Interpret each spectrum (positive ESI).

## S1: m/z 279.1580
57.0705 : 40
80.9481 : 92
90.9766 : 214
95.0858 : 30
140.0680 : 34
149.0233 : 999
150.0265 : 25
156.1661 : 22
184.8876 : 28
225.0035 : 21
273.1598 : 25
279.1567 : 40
Tentative formulas, best first: C16H23O4+ (44% of fragment height). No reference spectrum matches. Retention time: 8.7 min.

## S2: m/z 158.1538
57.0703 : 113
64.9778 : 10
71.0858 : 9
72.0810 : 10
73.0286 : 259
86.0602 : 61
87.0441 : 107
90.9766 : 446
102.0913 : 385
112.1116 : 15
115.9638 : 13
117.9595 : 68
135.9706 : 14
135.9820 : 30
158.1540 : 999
Ion formula probably C9H20NO+. Retention time: 8.6 min.

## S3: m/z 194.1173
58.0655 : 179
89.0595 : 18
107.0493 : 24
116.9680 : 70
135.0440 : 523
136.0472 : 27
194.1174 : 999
[M]+ of C11H16NO2; best candidate, uncertain: (4-carboxyphenyl)methyl-trimethylazanium, C[N+](C)(C)Cc1ccc(C(=O)O)cc1. Estimated probability 0.57. Retention time: 8.6 min.
Peak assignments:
- 58.0655 C3H8N+
- 107.0493 C7H7O+
- 135.0440 C8H7O2+
- 194.1174 C11H16NO2+ precursor
Structure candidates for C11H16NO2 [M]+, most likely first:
- (4-carboxyphenyl)methyl-trimethylazanium, C[N+](C)(C)Cc1ccc(C(=O)O)cc1 (0.57)
- (3-carboxyphenyl)methyl-trimethylazanium, C[N+](C)(C)Cc1cccc(C(=O)O)c1 (0.06)
- something else (0.37)

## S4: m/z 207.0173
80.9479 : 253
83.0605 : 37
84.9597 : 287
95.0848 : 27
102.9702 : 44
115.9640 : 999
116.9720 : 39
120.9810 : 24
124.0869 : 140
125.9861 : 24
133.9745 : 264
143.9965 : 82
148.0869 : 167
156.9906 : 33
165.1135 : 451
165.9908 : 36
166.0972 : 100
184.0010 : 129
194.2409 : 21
No formula scored well. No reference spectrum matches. Retention time: 8.6 min.

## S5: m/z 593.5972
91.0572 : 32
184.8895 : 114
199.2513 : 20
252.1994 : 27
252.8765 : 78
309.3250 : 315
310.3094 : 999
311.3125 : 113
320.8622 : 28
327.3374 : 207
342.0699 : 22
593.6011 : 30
Likely CCCCCCCCCCCCCCCCCC(=O)NCCNC(=O)CCCCCCCCCCCCCCCCC or a close isomer (C38H76N2O2, [M+H]+). Likely class: Fatty Acyls. Estimated probability 0.74. Retention time: 8.7 min.
Peak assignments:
- 310.3094 C20H40NO+
- 327.3374 C20H43N2O+
- 593.6011 C38H77N2O2+ precursor
Structure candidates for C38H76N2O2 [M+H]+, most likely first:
- CCCCCCCCCCCCCCCCCC(=O)NCCNC(=O)CCCCCCCCCCCCCCCCC (0.74)
- something else (0.26)

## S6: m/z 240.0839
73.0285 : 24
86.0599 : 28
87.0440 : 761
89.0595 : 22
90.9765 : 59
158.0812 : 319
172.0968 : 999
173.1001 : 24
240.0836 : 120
Ion C9H15NNaO5+, likely [M+Na]+ of C9H15NO5; structure open. This ion alone may not settle the call. Estimated probability 0.77. Retention time: 8.4 min.
Peak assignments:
- 87.0440 C4H7O2+
- 158.0812 C7H12NO3+
- 172.0968 C8H14NO3+
- 240.0836 C9H15NNaO5+ precursor

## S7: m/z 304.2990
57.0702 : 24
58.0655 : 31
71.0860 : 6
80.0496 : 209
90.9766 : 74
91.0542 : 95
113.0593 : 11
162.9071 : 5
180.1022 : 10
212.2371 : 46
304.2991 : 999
Tentatively Benzododecinium, CCCCCCCCCCCC[N+](C)(C)Cc1ccccc1 or a related isomer (C21H38N, [M]+). Estimated probability 0.52. Retention time: 8.7 min.
Peak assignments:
- 57.0702 C4H9+
- 58.0655 C3H8N+
- 80.0496 C5H6N+
- 91.0542 C7H7+
- 212.2371 C14H30N+
- 304.2991 C21H38N+ precursor
Structure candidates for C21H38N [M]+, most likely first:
- Benzododecinium, CCCCCCCCCCCC[N+](C)(C)Cc1ccccc1 (0.52)
- Cetylpyridinium, CCCCCCCCCCCCCCCC[n+]1ccccc1 (0.10)
- something else (0.38)

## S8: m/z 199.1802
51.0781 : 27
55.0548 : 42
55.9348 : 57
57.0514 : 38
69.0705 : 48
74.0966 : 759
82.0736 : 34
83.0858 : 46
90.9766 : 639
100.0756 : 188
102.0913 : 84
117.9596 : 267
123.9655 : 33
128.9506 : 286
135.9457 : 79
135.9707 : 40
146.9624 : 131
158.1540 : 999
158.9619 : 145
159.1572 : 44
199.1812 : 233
Ion formula probably C11H23N2O+. Estimated probability 0.64. Retention time: 8.4 min.
Peak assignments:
- 55.0548 C4H7+
- 69.0705 C5H9+
- 74.0966 C4H12N+
- 83.0858 C6H11+
- 100.0756 C5H10NO+
- 102.0913 C5H12NO+
- 158.1540 C9H20NO+
- 199.1812 C11H23N2O+ precursor

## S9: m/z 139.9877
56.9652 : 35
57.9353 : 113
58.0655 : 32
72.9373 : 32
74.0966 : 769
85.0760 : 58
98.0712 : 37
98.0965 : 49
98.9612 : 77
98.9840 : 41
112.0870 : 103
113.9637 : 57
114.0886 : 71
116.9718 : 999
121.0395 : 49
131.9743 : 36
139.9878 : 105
No formula scored well. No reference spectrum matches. Retention time: 8.4 min.

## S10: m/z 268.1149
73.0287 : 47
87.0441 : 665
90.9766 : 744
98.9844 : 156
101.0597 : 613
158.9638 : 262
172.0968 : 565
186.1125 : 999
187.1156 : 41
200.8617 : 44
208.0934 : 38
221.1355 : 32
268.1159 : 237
Small ions: 172.0968 C8H14NO3+, 101.0597 C5H9O2+, 87.0441 C4H7O2+. No formula scored well. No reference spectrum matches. Retention time: 8.5 min.

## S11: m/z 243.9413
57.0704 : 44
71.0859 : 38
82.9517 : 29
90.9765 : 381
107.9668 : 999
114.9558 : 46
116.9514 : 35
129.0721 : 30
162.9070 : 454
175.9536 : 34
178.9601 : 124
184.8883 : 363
Likely inorganic or metal-containing ion. Estimated probability 0.80. Retention time: 8.5 min.

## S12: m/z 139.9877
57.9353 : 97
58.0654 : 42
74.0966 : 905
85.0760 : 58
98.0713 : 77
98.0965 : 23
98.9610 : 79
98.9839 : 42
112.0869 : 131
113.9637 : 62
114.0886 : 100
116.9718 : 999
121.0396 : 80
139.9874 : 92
No formula scored well. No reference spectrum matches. Retention time: 8.6 min.

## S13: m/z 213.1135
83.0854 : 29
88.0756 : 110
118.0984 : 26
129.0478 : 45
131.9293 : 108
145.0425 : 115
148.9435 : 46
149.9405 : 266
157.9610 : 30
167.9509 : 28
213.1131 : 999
Likely inorganic or metal-containing ion. This scan alone may not settle the call. Estimated probability 0.78. Retention time: 8.6 min.

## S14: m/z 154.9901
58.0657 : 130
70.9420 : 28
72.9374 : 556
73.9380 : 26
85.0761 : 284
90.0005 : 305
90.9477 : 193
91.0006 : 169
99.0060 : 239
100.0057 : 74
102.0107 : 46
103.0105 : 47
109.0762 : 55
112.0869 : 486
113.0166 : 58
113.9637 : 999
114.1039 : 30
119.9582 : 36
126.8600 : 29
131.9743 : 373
Reads as iron adduct ion (FeC4H7N2O+). Estimated probability 0.95. Retention time: 8.6 min.

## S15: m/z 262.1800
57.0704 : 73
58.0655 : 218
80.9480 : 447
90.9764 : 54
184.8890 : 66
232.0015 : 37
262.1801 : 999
The ion is C16H24NO2+. This scan alone may not settle the call. Retention time: 8.5 min.

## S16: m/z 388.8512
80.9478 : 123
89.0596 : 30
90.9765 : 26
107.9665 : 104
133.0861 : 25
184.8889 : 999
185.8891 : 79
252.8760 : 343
Likely inorganic or metal-containing ion. Estimated probability 0.80. Retention time: 8.6 min.

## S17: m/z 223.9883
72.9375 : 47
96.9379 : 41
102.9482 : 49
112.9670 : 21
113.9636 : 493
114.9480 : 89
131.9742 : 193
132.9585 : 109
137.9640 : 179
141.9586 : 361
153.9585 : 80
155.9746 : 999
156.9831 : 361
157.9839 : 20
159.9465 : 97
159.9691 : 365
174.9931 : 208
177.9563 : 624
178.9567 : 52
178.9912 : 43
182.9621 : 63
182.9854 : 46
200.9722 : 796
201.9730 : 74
Likely inorganic or metal-containing ion. Estimated probability 0.80. Retention time: 8.4 min.

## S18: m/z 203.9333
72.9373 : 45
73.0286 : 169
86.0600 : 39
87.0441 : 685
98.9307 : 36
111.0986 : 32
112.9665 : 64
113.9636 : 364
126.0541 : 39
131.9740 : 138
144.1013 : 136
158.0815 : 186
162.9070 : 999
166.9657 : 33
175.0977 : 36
No formula scored well. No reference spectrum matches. Retention time: 8.6 min.

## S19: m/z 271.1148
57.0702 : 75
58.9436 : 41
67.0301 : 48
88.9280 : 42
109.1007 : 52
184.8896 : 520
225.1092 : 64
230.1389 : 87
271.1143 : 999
Losses from the precursor: CH2O2 to 225.1092. Small ions: 109.1007 C8H13+, 57.0702 C4H9+. No formula scored well. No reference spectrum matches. Retention time: 8.4 min.

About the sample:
Organism: Mus musculus
Acquired on: Q Exactive
Preparation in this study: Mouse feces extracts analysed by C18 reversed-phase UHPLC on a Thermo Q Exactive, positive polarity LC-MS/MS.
Sample metadata: medium: high-fat diet; material: feces; genotype: Fpr1 knockout
Project: SEED - Fpr1
